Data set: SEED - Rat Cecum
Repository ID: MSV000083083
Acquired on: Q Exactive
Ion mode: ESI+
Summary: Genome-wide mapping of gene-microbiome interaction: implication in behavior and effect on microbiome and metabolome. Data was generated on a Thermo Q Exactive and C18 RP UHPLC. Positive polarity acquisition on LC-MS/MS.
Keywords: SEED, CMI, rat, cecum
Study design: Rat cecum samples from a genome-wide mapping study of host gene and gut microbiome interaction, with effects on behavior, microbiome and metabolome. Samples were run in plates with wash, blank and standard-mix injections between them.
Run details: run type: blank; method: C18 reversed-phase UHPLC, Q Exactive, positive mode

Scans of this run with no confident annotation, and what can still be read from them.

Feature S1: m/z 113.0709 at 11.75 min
(58.0655 | 2)
(59.0608 | 12) "C2H7N2+ (loss of C3H2O)"
(69.0450 | 42) "C3H5N2+ (loss of C2H4O)"
(70.0654 | 7) "C4H8N+ (loss of HNCO)"
(71.0323 | 1)
(71.0605 | 1)
(72.0810 | 3)
(72.9372 | 9)
(79.0546 | 2)
(83.0604 | 11) "C4H7N2+ (loss of CH2O)"
(90.9477 | 2)
(95.0601 | 2) "C5H7N2+ (loss of H2O)"
(96.0444 | 1)
(96.0808 | 3)
(113.0709 | 100) "C5H9N2O+ (precursor)"
Result: C5H9N2O+; most likely C5H8N2O as [M+H]+. No structure assigned. Estimated probability 0.90.
Chance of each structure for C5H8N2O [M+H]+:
- OCCn1ccnc1 (0.18)
- not listed (0.82)

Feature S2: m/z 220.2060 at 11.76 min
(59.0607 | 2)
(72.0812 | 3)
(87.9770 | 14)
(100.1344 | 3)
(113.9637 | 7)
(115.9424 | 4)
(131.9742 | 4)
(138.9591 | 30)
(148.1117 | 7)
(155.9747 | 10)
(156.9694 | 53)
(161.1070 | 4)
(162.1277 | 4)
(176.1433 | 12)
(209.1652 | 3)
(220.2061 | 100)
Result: Ion formula C15H26N+; adduct and structure open. A better scan would help confirm this.

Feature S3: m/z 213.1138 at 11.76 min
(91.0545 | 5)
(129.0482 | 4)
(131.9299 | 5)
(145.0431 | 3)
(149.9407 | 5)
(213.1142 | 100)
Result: Ion formula probably C12H13N4+. A better scan would help confirm this.

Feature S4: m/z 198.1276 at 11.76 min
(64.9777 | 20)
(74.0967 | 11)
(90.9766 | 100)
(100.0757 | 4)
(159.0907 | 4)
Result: Ion formula C14H16N+; adduct and structure open. A better scan would help confirm this. Some main peaks are unassigned, so the spectrum may be mixed.

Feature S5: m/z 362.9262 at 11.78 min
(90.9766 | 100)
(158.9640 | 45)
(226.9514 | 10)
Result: Likely salt cluster ion: C5H5O10Na6+. Estimated probability 0.94.

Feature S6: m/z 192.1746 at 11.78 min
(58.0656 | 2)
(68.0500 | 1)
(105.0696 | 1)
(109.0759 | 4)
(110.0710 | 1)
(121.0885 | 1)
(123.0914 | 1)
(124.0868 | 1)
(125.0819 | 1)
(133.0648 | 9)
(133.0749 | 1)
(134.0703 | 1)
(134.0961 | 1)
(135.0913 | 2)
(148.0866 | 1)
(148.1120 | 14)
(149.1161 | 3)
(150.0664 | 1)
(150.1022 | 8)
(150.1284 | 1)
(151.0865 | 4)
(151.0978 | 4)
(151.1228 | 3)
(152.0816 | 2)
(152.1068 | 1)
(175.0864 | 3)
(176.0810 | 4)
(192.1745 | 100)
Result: Ion formula probably C13H22N+.

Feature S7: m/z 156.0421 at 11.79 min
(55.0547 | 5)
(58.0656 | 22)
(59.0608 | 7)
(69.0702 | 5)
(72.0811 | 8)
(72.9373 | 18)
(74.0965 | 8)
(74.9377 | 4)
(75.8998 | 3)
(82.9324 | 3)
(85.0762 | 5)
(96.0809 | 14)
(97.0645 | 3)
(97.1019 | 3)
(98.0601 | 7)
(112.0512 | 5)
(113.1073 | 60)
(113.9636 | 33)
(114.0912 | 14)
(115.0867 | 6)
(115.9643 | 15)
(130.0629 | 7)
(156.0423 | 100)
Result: Likely inorganic or metal-containing ion. A better scan would help confirm this. Estimated probability 0.78.

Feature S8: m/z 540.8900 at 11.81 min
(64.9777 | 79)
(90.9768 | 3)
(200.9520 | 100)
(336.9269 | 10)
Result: Likely inorganic or metal-containing ion. Estimated probability 0.80.
